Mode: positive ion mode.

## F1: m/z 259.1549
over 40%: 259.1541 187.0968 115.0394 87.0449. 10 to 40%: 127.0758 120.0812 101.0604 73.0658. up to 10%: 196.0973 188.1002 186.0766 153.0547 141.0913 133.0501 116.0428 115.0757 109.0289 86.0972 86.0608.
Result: Candidate ion formulas, none certain: C13H23O5+ 0.59. The first would be C13H22O5 as [M+H]+. Assuming C13H23O5+: assigned ions: 187.0968 C9H15O4+, 141.0913 C8H13O2+, 133.0501 C5H9O4+, 127.0758 C7H11O2+, 115.0757 C6H11O2+, 115.0394 C5H7O3+, 109.0289 C6H5O2+, 101.0604 C5H9O2+, 87.0449 C4H7O2+, 73.0658 C4H9O+. Eluted at 4.7 min.

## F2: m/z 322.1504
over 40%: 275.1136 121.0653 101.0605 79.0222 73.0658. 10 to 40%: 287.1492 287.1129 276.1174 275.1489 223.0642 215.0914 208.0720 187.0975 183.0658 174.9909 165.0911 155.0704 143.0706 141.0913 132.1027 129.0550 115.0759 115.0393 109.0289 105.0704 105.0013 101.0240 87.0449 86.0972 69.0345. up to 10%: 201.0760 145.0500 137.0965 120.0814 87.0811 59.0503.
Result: Candidate ion formulas, none certain: C13H24NO8+ 0.17. Low-mass fragments fit 132.1027 C6H14NO2+, 129.0550 C6H9O3+, 120.0814 C8H10N+, 115.0759 C6H11O2+, 115.0393 C5H7O3+, 109.0289 C6H5O2+, 105.0704 C8H9+, 101.0605 C5H9O2+, 101.0240 C4H5O3+, 87.0811 C5H11O+, 87.0449 C4H7O2+, 86.0972 C5H12N+, 73.0658 C4H9O+, 69.0345 C4H5O+. Often a marker: 86.0972 (leucine or isoleucine immonium); isomers are possible. Eluted at 4.5 min.

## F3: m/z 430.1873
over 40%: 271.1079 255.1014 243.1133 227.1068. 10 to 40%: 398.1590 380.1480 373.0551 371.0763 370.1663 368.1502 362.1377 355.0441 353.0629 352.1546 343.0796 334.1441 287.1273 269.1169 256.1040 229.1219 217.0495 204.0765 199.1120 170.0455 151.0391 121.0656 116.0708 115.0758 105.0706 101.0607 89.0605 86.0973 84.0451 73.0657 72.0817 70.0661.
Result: Ion formula probably C23H28NO7+. A better scan would help confirm this. (p = 0.68). Eluted at 4.5 min.
Peak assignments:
398.1590 C22H24NO6+ loss of CH4O
370.1663 C21H24NO5+ loss of C2H4O2
368.1502 C21H22NO5+ loss of C2H6O2
362.1377 C19H22O7+•
352.1546 C21H22NO4+ loss of C2H6O3
334.1441 C21H20NO3+ loss of C2H8O4
287.1273 C17H19O4+
269.1169 C17H17O3+
255.1014 C16H15O3+
229.1219 C15H17O2+
227.1068 C15H15O2+
217.0495 C12H9O4+
199.1120 C14H15O+
170.0455 C7H8NO4+
151.0391 C8H7O3+
116.0708 C5H10NO2+
115.0758 C6H11O2+
105.0706 C8H9+
101.0607 C5H9O2+
89.0605 C4H9O2+
86.0973 C5H12N+
84.0451 C4H6NO+
73.0657 C4H9O+
72.0817 C4H10N+
70.0661 C4H8N+

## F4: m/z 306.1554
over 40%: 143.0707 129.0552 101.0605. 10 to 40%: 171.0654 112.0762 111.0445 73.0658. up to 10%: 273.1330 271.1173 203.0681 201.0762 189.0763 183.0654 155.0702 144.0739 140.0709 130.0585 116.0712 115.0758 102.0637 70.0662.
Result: Ion formula probably C13H24NO7+. (p = 0.59). Eluted at 4.5 min.
Peak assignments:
271.1173 C13H19O6+ loss of H2O + NH3
201.0762 C9H13O5+
189.0763 C8H13O5+
171.0654 C8H11O4+
155.0702 C8H11O3+
143.0707 C7H11O3+
129.0552 C6H9O3+
115.0758 C6H11O2+
111.0445 C6H7O2+
101.0605 C5H9O2+
73.0658 C4H9O+

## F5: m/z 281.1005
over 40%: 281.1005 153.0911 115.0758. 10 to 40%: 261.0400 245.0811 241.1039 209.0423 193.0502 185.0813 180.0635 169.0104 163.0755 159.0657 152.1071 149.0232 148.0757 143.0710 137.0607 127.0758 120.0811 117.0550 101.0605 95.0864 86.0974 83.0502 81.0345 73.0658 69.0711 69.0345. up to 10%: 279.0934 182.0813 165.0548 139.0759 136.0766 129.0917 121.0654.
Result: Mass differences fit 2 H2O to 245.0811. Low-mass fragments fit 143.0710 C7H11O3+, 137.0607 C8H9O2+, 136.0766 C8H10NO+, 129.0917 C7H13O2+, 127.0758 C7H11O2+, 120.0811 C8H10N+, 117.0550 C5H9O3+, 115.0758 C6H11O2+, 101.0605 C5H9O2+, 95.0864 C7H11+, 86.0974 C5H12N+, 83.0502 C5H7O+, 81.0345 C5H5O+, 73.0658 C4H9O+, 69.0345 C4H5O+. Often a marker: 120.0811 (phenylalanine immonium), 86.0974 (leucine or isoleucine immonium); isomers are possible. Eluted at 4.6 min.

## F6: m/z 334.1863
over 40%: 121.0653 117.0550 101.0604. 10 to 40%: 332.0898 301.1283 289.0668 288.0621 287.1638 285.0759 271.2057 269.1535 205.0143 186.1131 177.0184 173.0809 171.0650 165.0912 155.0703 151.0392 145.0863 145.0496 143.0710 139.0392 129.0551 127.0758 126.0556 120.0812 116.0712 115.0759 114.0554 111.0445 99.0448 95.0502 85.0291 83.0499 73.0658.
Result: Ion formula probably C15H28NO7+. A better scan would help confirm this. (p = 0.74). Eluted at 4.7 min.
Peak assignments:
186.1131 C9H16NO3+
177.0184 C9H5O4+
173.0809 C8H13O4+
171.0650 C8H11O4+
165.0912 C10H13O2+
155.0703 C8H11O3+
151.0392 C8H7O3+
145.0863 C7H13O3+
145.0496 C6H9O4+
143.0710 C7H11O3+
139.0392 C7H7O3+
129.0551 C6H9O3+
127.0758 C7H11O2+
117.0550 C5H9O3+
115.0759 C6H11O2+
111.0445 C6H7O2+
101.0604 C5H9O2+
99.0448 C5H7O2+
95.0502 C6H7O+
85.0291 C4H5O2+
83.0499 C5H7O+
73.0658 C4H9O+

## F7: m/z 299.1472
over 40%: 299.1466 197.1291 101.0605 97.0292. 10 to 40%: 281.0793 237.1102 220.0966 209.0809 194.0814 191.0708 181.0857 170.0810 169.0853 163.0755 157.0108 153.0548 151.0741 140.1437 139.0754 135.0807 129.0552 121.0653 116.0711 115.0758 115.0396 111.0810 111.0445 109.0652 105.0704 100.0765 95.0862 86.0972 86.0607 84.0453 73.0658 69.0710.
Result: Low-mass fragments fit 140.1437 C9H18N+, 129.0552 C6H9O3+, 116.0711 C5H10NO2+, 115.0758 C6H11O2+, 115.0396 C5H7O3+, 111.0810 C7H11O+, 109.0652 C7H9O+, 105.0704 C8H9+, 101.0605 C5H9O2+, 100.0765 C5H10NO+, 97.0292 C5H5O2+, 95.0862 C7H11+, 86.0972 C5H12N+, 86.0607 C4H8NO+, 84.0453 C4H6NO+, 73.0658 C4H9O+. Often a marker: 86.0972 (leucine or isoleucine immonium); isomers are possible. Eluted at 4.6 min.

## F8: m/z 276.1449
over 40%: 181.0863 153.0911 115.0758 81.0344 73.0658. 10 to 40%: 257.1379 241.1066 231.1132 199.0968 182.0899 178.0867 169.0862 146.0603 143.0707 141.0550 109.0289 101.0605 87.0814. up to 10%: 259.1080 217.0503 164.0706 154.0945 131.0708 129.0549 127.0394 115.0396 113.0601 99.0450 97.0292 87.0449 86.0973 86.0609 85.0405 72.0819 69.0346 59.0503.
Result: Candidate ion formulas, none certain: C12H22NO6+ 0.51. Assuming C12H22NO6+: fragment formulas: 241.1066 C12H17O5+, 199.0968 C10H15O4+, 181.0863 C10H13O3+, 178.0867 C10H12NO2+, 169.0862 C9H13O3+, 164.0706 C9H10NO2+, 153.0911 C9H13O2+, 146.0603 C9H8NO+, 143.0707 C7H11O3+, 141.0550 C7H9O3+, 131.0708 C6H11O3+, 129.0549 C6H9O3+, 127.0394 C6H7O3+, 115.0758 C6H11O2+, 115.0396 C5H7O3+, 113.0601 C6H9O2+, 109.0289 C6H5O2+, 101.0605 C5H9O2+, 99.0450 C5H7O2+, 97.0292 C5H5O2+, 87.0814 C5H11O+, 87.0449 C4H7O2+, 86.0973 C5H12N+, 86.0609 C4H8NO+, 81.0344 C5H5O+, 73.0658 C4H9O+, 72.0819 C4H10N+, 69.0346 C4H5O+, 59.0503 C3H7O+. Mass differences fit C8H13NO5 to 73.0658. Eluted at 4.5 min.

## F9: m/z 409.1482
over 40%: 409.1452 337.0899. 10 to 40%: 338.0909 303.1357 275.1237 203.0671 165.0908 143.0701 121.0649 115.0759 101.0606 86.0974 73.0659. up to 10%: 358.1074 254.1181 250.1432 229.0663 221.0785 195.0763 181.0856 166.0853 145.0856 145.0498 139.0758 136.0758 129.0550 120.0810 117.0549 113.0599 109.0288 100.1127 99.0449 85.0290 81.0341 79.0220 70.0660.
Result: Low-mass fragments fit 120.0810 C8H10N+, 117.0549 C5H9O3+, 115.0759 C6H11O2+, 109.0288 C6H5O2+, 101.0606 C5H9O2+, 86.0974 C5H12N+, 85.0290 C4H5O2+, 73.0659 C4H9O+, 70.0660 C4H8N+. Often a marker: 86.0974 (leucine or isoleucine immonium); isomers are possible. Eluted at 4.5 min.

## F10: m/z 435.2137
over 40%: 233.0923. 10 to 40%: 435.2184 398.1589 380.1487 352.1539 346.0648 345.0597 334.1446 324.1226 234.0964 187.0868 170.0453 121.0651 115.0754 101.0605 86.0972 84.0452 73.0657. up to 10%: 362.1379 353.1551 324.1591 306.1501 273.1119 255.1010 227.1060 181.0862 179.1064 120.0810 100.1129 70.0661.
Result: Low-mass fragments fit 120.0810 C8H10N+, 101.0605 C5H9O2+, 86.0972 C5H12N+, 84.0452 C4H6NO+, 73.0657 C4H9O+. Often a marker: 86.0972 (leucine or isoleucine immonium); isomers are possible. Eluted at 4.5 min.

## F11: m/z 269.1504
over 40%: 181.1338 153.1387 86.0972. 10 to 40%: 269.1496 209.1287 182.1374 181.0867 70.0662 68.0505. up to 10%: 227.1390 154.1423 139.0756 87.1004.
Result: Likely formula C13H20N2O4 ([M+H]+, ion C13H21N2O4+). (p = 0.79). Eluted at 4.5 min.
Peak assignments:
269.1496 C13H21N2O4+ (precursor)
227.1390 C11H19N2O3+ loss of C2H2O
209.1287 C11H17N2O2+ loss of C2H4O2
181.1338 C10H17N2O+ loss of C3H4O3
181.0867 C10H13O3+ loss of C3H8N2O
153.1387 C9H17N2+
139.0756 C8H11O2+
86.0972 C5H12N+
70.0662 C4H8N+
68.0505 C4H6N+

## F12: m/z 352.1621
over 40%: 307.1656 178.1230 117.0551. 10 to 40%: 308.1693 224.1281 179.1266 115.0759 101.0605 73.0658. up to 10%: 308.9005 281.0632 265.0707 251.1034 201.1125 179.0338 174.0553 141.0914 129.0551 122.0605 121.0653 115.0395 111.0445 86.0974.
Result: Low-mass fragments fit 129.0551 C6H9O3+, 117.0551 C5H9O3+, 115.0759 C6H11O2+, 101.0605 C5H9O2+, 73.0658 C4H9O+. Eluted at 4.5 min.

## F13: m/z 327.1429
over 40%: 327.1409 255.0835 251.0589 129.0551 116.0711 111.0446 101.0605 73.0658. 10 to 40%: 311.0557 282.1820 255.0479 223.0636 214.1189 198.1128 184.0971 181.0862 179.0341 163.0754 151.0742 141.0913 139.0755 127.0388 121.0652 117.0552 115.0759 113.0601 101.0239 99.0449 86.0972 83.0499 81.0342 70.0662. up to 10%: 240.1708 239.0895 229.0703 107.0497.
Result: Mass differences fit C6H10O4 to 181.0862. Low-mass fragments fit 129.0551 C6H9O3+, 117.0552 C5H9O3+, 116.0711 C5H10NO2+, 115.0759 C6H11O2+, 113.0601 C6H9O2+, 111.0446 C6H7O2+, 107.0497 C7H7O+, 101.0605 C5H9O2+, 101.0239 C4H5O3+, 99.0449 C5H7O2+, 86.0972 C5H12N+, 83.0499 C5H7O+, 81.0342 C5H5O+, 73.0658 C4H9O+, 70.0662 C4H8N+. Often a marker: 86.0972 (leucine or isoleucine immonium), 70.0662 (proline immonium); isomers are possible. Eluted at 4.5 min.

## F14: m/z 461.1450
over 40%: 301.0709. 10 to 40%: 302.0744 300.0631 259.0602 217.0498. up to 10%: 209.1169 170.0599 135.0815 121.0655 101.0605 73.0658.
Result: Candidate ion formulas, none certain: C24H21N4O6+ 0.19. Low-mass fragments fit 101.0605 C5H9O2+, 73.0658 C4H9O+. Eluted at 4.7 min.

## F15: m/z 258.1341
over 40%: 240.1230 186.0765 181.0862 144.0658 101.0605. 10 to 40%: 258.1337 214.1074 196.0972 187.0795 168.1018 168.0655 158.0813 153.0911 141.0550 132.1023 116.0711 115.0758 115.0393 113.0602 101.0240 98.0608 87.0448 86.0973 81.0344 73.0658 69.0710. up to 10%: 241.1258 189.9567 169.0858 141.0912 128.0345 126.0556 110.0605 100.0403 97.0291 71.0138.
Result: Ion formula probably C12H20NO5+. A better scan would help confirm this. (p = 0.56). Eluted at 4.6 min.
Peak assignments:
258.1337 C12H20NO5+ (precursor)
240.1230 C12H18NO4+ loss of H2O
214.1074 C10H16NO4+ loss of C2H4O
196.0972 C10H14NO3+ loss of C2H6O2
186.0765 C8H12NO4+ loss of C4H8O
181.0862 C10H13O3+ loss of C2H7NO2
169.0858 C9H13O3+ loss of C3H7NO2
168.1018 C9H14NO2+ loss of C3H6O3
168.0655 C8H10NO3+ loss of C4H10O2
158.0813 C7H12NO3+
153.0911 C9H13O2+
144.0658 C6H10NO3+
141.0912 C8H13O2+
141.0550 C7H9O3+
132.1023 C6H14NO2+
128.0345 C5H6NO3+
126.0556 C6H8NO2+
116.0711 C5H10NO2+
115.0758 C6H11O2+
115.0393 C5H7O3+
113.0602 C6H9O2+
110.0605 C6H8NO+
101.0605 C5H9O2+
101.0240 C4H5O3+
100.0403 C4H6NO2+
98.0608 C5H8NO+
97.0291 C5H5O2+
87.0448 C4H7O2+
86.0973 C5H12N+
81.0344 C5H5O+
73.0658 C4H9O+
71.0138 C3H3O2+
69.0710 C5H9+

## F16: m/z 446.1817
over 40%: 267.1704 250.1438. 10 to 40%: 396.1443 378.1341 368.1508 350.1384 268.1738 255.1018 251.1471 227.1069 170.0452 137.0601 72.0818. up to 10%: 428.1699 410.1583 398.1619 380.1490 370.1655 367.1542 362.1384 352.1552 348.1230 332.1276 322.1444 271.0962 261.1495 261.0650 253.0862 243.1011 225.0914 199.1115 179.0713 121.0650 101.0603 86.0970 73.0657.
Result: Low-mass fragments fit 86.0970 C5H12N+, 72.0818 C4H10N+. Eluted at 4.6 min.

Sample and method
Organism: Fusarium fujikuroi
Instrument: Q Exactive
Run details: medium: low-nitrogen ICI medium (6 mM NH4NO3); material: culture extract; treatment: conditioned medium of R. solanacearum GMI1000 (ralsolamycin producer)
Project: Fusarium
